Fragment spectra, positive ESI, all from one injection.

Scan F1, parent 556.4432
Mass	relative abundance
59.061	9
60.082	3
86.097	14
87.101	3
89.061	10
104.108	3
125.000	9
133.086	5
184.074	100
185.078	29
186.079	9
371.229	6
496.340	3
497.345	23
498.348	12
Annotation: By mass alone: 89.061 C4H9O2+, 86.097 C5H12N+, 59.061 C2H7N2+. Formula: undetermined. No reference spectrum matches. Retention time: 3.6 min.

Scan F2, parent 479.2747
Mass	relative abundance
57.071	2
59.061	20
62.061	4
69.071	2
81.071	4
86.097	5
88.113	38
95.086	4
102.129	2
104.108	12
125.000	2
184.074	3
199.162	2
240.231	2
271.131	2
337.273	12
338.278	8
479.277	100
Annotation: By mass alone: 104.108 C5H14NO+, 102.129 C6H16N+, 95.086 C7H11+, 88.113 C5H14N+, 86.097 C5H12N+, 81.071 C6H9+, 69.071 C5H9+, 62.061 C2H8NO+, 59.061 C2H7N2+. Commonly read as 104.108 (choline), though other structures fit. Formula: undetermined. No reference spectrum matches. Retention time: 3.5 min.

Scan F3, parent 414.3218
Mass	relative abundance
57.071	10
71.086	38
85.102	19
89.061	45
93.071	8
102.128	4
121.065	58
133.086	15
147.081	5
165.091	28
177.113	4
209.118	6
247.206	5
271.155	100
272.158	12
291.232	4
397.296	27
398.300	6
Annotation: Likely formula C23H40O5 ([M+NH4]+, ion C23H44NO5+). Confidence 0.98. Retention time: 3.6 min.
Peaks:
- 397.296 = C23H41O5+ (loss of NH3)
- 271.155 = C14H23O5+ (loss of C9H21N)
- 209.118 = C12H17O3+
- 165.091 = C10H13O2+
- 147.081 = C10H11O+
- 121.065 = C8H9O+
- 93.071 = C7H9+
- 85.102 = C6H13+
- 71.086 = C5H11+
- 57.071 = C4H9+
Structure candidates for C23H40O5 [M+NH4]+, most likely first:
- CCCCCCC(C)(C)c1ccc(OCCOCCOCCOCCO)cc1, p=30%
- something else, p=70%

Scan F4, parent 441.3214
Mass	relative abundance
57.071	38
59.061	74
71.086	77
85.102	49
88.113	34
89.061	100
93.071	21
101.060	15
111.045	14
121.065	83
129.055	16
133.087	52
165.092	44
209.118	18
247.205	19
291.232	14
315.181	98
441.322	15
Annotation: Tentatively CCCCCCC(C)(C)c1ccc(OCCOCCOCCOCCOCCO)cc1 or a related isomer (C25H44O6, [M+H]+). Likely class: Benzene and substituted derivatives. Confidence 0.51. Retention time: 3.5 min.
Peaks:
- 441.322 = C25H45O6+ (precursor)
- 315.181 = C16H27O6+ (loss of C9H18)
- 291.232 = C19H31O2+ (loss of C6H14O4)
- 247.205 = C17H27O+ (loss of C8H18O5)
- 209.118 = C12H17O3+
- 165.092 = C10H13O2+
- 129.055 = C6H9O3+
- 121.065 = C8H9O+
- 111.045 = C6H7O2+
- 101.060 = C5H9O2+
- 93.071 = C7H9+
- 85.102 = C6H13+
- 71.086 = C5H11+
- 57.071 = C4H9+
Structure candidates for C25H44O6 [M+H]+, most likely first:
- CCCCCCC(C)(C)c1ccc(OCCOCCOCCOCCOCCO)cc1, p=19%
- CCCCCCCCCc1ccc(OCCOCCOCCOCCOCCO)cc1, p=13%
- something else, p=68%

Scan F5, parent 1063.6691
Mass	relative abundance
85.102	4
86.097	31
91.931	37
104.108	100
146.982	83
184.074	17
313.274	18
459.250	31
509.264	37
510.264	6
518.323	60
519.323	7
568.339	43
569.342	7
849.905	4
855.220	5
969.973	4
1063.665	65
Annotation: By mass alone: 104.108 C5H14NO+, 86.097 C5H12N+. Commonly read as 104.108 (choline), though other structures fit. Formula: undetermined. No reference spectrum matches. Retention time: 3.6 min.

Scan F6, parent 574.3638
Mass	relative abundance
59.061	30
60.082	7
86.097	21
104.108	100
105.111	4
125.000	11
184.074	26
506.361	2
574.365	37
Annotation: By mass alone: 104.108 C5H14NO+, 86.097 C5H12N+, 60.082 C3H10N+, 59.061 C2H7N2+. Commonly read as 104.108 (choline), though other structures fit. Formula: undetermined. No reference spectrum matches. Retention time: 3.6 min.

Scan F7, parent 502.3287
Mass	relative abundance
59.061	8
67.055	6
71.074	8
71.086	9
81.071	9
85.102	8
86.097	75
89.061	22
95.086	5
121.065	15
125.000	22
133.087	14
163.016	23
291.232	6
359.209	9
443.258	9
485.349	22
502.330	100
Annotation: Best ion formula, uncertain: C26H49NO6P+. Confidence 0.72. Retention time: 3.6 min.
Peaks:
- 502.330 = C26H49NO6P+ (precursor)
- 443.258 = C23H40O6P+ (loss of C3H9N)
- 291.232 = C19H31O2+
- 163.016 = C5H8O4P+
- 125.000 = C2H6O4P+
- 121.065 = C8H9O+
- 95.086 = C7H11+
- 86.097 = C5H12N+
- 85.102 = C6H13+
- 81.071 = C6H9+
- 71.086 = C5H11+
- 67.055 = C5H7+

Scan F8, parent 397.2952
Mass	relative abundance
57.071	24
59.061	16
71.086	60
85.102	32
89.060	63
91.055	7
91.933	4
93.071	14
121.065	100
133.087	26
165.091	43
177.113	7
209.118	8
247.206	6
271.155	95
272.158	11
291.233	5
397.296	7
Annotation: Tentatively nonoxynol 4, CCCCCCCCCc1ccc(OCCOCCOCCOCCO)cc1 or a related isomer (C23H40O5, [M+H]+). Likely class: Phenol ethers. Confidence 0.51. Retention time: 3.6 min.
Peaks:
- 397.296 = C23H41O5+ (precursor)
- 291.233 = C19H31O2+ (loss of C4H10O3)
- 271.155 = C14H23O5+ (loss of C9H18)
- 247.206 = C17H27O+ (loss of C6H14O4)
- 209.118 = C12H17O3+ (loss of C11H24O2)
- 165.091 = C10H13O2+
- 121.065 = C8H9O+
- 93.071 = C7H9+
- 91.055 = C7H7+
- 85.102 = C6H13+
- 71.086 = C5H11+
- 57.071 = C4H9+
Structure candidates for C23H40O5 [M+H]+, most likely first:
- CCCCCCC(C)(C)c1ccc(OCCOCCOCCOCCO)cc1, p=8%
- nonoxynol 4, CCCCCCCCCc1ccc(OCCOCCOCCOCCO)cc1, p=7%
- something else, p=85%

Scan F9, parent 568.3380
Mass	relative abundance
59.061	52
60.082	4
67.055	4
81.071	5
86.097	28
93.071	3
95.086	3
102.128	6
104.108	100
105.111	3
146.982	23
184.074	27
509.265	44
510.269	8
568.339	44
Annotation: Best ion formula, uncertain: C28H52NNaO7P+. Likely class: Glycerophospholipids. Confidence 0.66. Retention time: 3.6 min.
Peaks:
- 568.339 = C28H52NNaO7P+ (precursor)
- 509.265 = C25H43NaO7P+ (loss of C3H9N)
- 146.982 = C2H5NaO4P+
- 104.108 = C5H14NO+
- 102.128 = C6H16N+
- 86.097 = C5H12N+
- 81.071 = C6H9+
- 67.055 = C5H7+

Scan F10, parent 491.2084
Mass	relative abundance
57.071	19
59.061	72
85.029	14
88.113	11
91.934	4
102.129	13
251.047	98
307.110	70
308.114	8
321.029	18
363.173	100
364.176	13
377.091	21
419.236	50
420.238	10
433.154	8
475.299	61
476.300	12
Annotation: By mass alone: 102.129 C6H16N+, 88.113 C5H14N+, 85.029 C4H5O2+, 59.061 C2H7N2+, 57.071 C4H9+. Formula: undetermined. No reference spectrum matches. Retention time: 3.5 min.

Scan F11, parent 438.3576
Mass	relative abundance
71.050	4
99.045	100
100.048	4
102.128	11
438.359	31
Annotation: Tentatively CCCCCC=CCC=CCCCCCCCC(=O)OC(CC[N+](C)(C)C)CC(=O)O or a related isomer (C26H48NO4, [M]+). Confidence 0.54. Retention time: 3.6 min.
Peaks:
- 438.359 = C26H48NO4+ (precursor)
- 102.128 = C6H16N+
- 99.045 = C5H7O2+
Structure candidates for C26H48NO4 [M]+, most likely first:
- CCCCCC=CCC=CCCCCCCCC(=O)OC(CC[N+](C)(C)C)CC(=O)O, p=54%
- something else, p=46%

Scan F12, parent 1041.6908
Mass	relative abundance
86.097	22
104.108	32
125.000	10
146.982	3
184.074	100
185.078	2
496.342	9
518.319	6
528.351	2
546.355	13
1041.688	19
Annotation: By mass alone: 104.108 C5H14NO+, 86.097 C5H12N+. Commonly read as 104.108 (choline), though other structures fit. Formula: undetermined. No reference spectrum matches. Retention time: 3.6 min.

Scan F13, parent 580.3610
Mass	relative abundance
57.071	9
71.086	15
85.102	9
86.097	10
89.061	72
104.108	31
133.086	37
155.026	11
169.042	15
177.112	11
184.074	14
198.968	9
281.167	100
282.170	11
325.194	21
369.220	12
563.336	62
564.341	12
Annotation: Best ion formula, uncertain: C29H55ClNO8+. Confidence 0.64. Retention time: 3.6 min.
Peaks:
- 563.336 = C29H52ClO8+ (loss of NH3)
- 281.167 = C17H26ClO+
- 169.042 = C9H10ClO+
- 155.026 = C8H8ClO+
- 85.102 = C6H13+
- 71.086 = C5H11+
- 57.071 = C4H9+

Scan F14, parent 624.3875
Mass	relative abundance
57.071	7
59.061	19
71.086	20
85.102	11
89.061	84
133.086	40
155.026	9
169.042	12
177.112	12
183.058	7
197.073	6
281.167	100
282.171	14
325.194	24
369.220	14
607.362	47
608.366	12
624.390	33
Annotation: Mass differences fit NH3 to 607.362. By mass alone: 89.061 C4H9O2+, 85.102 C6H13+, 71.086 C5H11+, 59.061 C2H7N2+, 57.071 C4H9+. Commonly read as 89.061 (polyethylene glycol unit), though other structures fit. Formula candidates: C32H54N3O9+ 0.32. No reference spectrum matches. Retention time: 3.5 min.

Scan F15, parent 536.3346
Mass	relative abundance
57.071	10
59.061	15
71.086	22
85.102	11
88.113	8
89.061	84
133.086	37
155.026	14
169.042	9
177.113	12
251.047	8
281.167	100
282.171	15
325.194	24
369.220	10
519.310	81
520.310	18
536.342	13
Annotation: Mass differences fit NH3 to 519.310. By mass alone: 89.061 C4H9O2+, 88.113 C5H14N+, 85.102 C6H13+, 71.086 C5H11+, 59.061 C2H7N2+, 57.071 C4H9+. Commonly read as 89.061 (polyethylene glycol unit), though other structures fit. Formula candidates: C25H50N3O7S+ 0.12. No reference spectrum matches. Retention time: 3.6 min.

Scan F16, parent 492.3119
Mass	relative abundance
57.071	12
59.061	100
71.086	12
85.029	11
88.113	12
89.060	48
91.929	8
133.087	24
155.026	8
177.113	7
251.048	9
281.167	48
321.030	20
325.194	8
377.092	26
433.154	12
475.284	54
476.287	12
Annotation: Best ion formula, uncertain: C25H47ClNO6+. Much of the strong signal is not assigned to this ion. Retention time: 3.6 min.

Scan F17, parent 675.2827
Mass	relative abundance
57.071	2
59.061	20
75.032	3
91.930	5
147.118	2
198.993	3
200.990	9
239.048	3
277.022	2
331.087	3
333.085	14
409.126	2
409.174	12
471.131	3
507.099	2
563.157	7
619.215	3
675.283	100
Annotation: Best ion formula, uncertain: C33H50NaO9P2+. This ion alone may not settle the call. Confidence 0.71. Retention time: 3.5 min.
Peaks:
- 675.283 = C33H50NaO9P2+ (precursor)
- 563.157 = C25H34NaO9P2+ (loss of C8H16)
- 507.099 = C21H26NaO9P2+ (loss of C12H24)
- 471.131 = C19H30NaO8P2+
- 147.118 = C11H15+
- 57.071 = C4H9+

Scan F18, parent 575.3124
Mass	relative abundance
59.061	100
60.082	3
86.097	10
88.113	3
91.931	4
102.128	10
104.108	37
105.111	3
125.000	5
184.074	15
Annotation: By mass alone: 104.108 C5H14NO+, 102.128 C6H16N+, 86.097 C5H12N+, 59.061 C2H7N2+. Commonly read as 104.108 (choline), though other structures fit. Formula: undetermined. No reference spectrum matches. Retention time: 3.5 min.

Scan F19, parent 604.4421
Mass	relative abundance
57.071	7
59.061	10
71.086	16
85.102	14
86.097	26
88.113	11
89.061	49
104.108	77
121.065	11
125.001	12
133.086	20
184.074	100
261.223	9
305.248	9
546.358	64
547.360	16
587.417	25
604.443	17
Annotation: Mass differences fit NH3 to 587.417. By mass alone: 104.108 C5H14NO+, 89.061 C4H9O2+, 88.113 C5H14N+, 86.097 C5H12N+, 85.102 C6H13+, 71.086 C5H11+, 59.061 C2H7N2+, 57.071 C4H9+. Commonly read as 104.108 (choline), 89.061 (polyethylene glycol unit), though other structures fit. Formula: undetermined. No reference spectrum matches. Retention time: 3.6 min.

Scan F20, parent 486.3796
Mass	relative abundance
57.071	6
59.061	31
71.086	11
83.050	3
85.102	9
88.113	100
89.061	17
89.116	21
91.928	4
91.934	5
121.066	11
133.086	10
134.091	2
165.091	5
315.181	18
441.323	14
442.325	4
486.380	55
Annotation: Best ion formula, uncertain: C27H52NO6+. Confidence 0.58. Retention time: 3.5 min.
Peaks:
- 486.380 = C27H52NO6+ (precursor)
- 441.323 = C25H45O6+ (loss of C2H7N)
- 315.181 = C16H27O6+ (loss of C11H25N)
- 165.091 = C10H13O2+
- 121.066 = C8H9O+
- 85.102 = C6H13+
- 71.086 = C5H11+
- 57.071 = C4H9+

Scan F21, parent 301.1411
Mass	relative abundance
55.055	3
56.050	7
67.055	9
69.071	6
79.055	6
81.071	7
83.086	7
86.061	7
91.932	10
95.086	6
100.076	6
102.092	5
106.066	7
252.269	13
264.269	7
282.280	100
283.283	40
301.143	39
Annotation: Best ion formula, uncertain: C13H21N2O6+. This spectrum alone may not be enough to confirm it. Much of the strong signal is not assigned to this ion. Retention time: 3.7 min.

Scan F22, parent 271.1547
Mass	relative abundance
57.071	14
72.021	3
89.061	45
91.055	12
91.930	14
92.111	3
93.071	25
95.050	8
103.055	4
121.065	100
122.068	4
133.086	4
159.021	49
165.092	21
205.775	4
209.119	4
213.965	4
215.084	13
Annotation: Tentatively 2-[2-[2-(2-phenoxyethoxy)ethoxy]ethoxy]ethanol, OCCOCCOCCOCCOc1ccccc1 (C14H22O5, [M+H]+). Likely class: Phenol ethers. Confidence 0.70. Retention time: 3.6 min.
Peaks:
- 165.092 = C10H13O2+ (loss of C4H10O3)
- 133.086 = C6H13O3+ (loss of C8H10O2)
- 121.065 = C8H9O+ (loss of C6H14O4)
- 103.055 = C8H7+ (loss of C6H16O5)
- 95.050 = C6H7O+ (loss of C8H16O4)
- 93.071 = C7H9+ (loss of C7H14O5)
- 91.055 = C7H7+ (loss of C7H16O5)
- 89.061 = C4H9O2+ (loss of C10H14O3)
- 57.071 = C4H9+
Structure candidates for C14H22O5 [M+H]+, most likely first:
- 2-[2-[2-(2-phenoxyethoxy)ethoxy]ethoxy]ethanol, OCCOCCOCCOCCOc1ccccc1, p=70%
- something else, p=30%

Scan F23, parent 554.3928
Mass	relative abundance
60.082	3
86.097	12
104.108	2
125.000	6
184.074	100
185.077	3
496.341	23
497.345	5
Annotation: Likely formula C26H53N2O7P ([M+NH4]+, ion C26H57N3O7P+). Confidence 0.71. Retention time: 3.6 min.
Peaks:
- 496.341 = C24H51NO7P+ (loss of C2H6N2)
- 86.097 = C5H12N+

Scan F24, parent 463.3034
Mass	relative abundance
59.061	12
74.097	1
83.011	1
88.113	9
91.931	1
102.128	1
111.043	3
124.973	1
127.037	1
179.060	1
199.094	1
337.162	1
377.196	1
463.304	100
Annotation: The ion is C25H44NaO6+. This ion alone may not settle the call. Retention time: 3.6 min.

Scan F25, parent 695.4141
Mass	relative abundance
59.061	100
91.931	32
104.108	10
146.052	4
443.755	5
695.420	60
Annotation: By mass alone: 104.108 C5H14NO+, 59.061 C2H7N2+. Formula: undetermined. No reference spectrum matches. Retention time: 3.7 min.

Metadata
Species: Homo sapiens
Instrument: Q-Exactive
Preparation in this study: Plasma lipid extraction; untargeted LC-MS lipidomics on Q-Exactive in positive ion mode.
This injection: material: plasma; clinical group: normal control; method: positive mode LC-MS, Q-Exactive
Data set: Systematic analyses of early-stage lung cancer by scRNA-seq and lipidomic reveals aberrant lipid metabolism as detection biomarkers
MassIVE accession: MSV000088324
